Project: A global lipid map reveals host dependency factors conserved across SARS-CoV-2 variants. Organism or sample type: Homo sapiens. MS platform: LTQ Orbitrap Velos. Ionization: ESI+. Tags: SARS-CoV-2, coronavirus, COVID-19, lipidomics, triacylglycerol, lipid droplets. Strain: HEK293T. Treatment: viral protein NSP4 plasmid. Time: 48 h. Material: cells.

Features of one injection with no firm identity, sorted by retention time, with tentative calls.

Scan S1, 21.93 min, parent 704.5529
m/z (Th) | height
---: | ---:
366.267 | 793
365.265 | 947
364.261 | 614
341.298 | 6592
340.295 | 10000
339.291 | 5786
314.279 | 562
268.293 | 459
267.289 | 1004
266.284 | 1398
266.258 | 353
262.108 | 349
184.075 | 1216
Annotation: Best ion formula, uncertain: C39H77NO7P+. What was isolated is the M+2 isotope of that ion. Estimated probability 0.53.

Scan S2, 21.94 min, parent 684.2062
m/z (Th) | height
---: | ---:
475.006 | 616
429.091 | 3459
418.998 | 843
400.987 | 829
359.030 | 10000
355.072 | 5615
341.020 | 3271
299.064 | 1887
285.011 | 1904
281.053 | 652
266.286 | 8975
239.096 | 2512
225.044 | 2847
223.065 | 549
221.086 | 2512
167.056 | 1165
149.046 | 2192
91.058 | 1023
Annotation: Reads as siloxane background ion. Estimated probability 0.95.

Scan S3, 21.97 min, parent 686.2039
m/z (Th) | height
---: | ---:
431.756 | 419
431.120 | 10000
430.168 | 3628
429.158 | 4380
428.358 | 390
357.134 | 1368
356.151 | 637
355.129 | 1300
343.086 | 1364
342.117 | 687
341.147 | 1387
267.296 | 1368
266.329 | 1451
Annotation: Reads as siloxane background ion. A better scan would help confirm this. Estimated probability 0.93.

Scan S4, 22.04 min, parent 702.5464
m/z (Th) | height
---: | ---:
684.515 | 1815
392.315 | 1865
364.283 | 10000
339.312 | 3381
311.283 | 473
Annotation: Best ion formula, uncertain: C39H77NO7P+.

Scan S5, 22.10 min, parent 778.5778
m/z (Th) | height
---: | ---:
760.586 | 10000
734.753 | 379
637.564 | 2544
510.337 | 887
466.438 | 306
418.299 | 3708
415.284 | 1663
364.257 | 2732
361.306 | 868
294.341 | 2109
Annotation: Best ion formula, uncertain: C45H81NO7P+. Much of the strong signal is not assigned to this ion.

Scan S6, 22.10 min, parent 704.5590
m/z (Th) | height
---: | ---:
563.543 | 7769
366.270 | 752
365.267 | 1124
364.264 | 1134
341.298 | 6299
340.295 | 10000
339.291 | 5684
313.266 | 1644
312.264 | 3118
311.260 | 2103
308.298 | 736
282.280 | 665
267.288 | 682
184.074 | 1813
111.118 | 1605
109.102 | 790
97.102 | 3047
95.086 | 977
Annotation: Composition C39H79NO7P+; not identified further. Estimated probability 1.00.
Annotated peaks: 563.543: C37H71O3+; 364.264: C18H39NO4P+; 339.291: C21H39O3+; 311.260: C19H35O3+; 308.298: C20H38NO+; 282.280: C18H36NO+; 184.074: C5H15NO4P+; 111.118: C8H15+; 109.102: C8H13+; 97.102: C7H13+; 95.086: C7H11+

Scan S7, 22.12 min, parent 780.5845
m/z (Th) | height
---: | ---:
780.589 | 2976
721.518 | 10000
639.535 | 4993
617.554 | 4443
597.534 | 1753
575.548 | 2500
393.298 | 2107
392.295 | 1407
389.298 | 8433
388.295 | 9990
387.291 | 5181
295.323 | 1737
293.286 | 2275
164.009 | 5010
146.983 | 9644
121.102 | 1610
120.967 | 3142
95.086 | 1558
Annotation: Small ions: 121.102 C9H13+, 95.086 C7H11+.

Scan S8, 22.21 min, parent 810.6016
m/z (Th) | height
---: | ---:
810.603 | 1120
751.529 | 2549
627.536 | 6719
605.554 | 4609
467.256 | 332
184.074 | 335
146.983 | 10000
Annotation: Composition C44H86NNaO8P+; not identified further. A better scan would help confirm this. Estimated probability 0.92.
Annotated peaks: 810.603: C44H86NNaO8P+ precursor; 751.529: C41H77NaO8P+; 627.536: C39H72NaO4+; 605.554: C39H73O4+; 146.983: C2H5NaO4P+

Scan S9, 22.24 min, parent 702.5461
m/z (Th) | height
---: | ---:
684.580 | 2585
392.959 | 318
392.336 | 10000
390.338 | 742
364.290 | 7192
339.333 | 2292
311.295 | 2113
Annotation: Composition C39H77NO7P+; not identified further. A better scan would help confirm this.

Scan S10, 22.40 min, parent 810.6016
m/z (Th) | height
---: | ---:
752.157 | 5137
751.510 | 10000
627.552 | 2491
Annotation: Best ion formula, uncertain: C44H86NNaO8P+. A better scan would help confirm this.

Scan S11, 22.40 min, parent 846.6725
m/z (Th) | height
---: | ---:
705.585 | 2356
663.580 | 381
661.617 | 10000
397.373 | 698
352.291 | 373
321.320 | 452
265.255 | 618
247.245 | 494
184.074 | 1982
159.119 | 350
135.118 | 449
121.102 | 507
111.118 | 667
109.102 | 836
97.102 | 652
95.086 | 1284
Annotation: Small ions: 121.102 C9H13+, 111.118 C8H15+, 97.102 C7H13+, 95.086 C7H11+.

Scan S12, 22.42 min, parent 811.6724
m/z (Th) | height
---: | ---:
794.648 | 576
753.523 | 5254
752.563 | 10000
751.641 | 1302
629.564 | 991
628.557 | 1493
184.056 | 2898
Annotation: Composition C47H92N2O6P+; not identified further. A better scan would help confirm this. Much of the strong signal is not assigned to this ion.

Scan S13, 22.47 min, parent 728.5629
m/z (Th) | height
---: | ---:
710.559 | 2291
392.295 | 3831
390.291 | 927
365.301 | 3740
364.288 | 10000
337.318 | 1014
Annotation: Best ion formula, uncertain: C41H79NO7P+.

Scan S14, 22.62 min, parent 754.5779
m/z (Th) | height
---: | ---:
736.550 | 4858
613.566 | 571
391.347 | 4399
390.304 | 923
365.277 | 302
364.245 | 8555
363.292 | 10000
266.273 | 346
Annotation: C43H81NO7P+; most likely C43H80NO7P as [M+H]+. No structure assigned. Estimated probability 0.83.
Annotated peaks: 391.347: C25H45NO2+•; 363.292: C23H39O3+

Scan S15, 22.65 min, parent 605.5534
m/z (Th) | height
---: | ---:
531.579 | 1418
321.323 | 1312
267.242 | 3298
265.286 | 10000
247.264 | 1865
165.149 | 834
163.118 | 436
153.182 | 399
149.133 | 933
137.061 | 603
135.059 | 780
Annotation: Best ion formula, uncertain: C39H73O4+. A better scan would help confirm this. Much of the strong signal is not assigned to this ion.
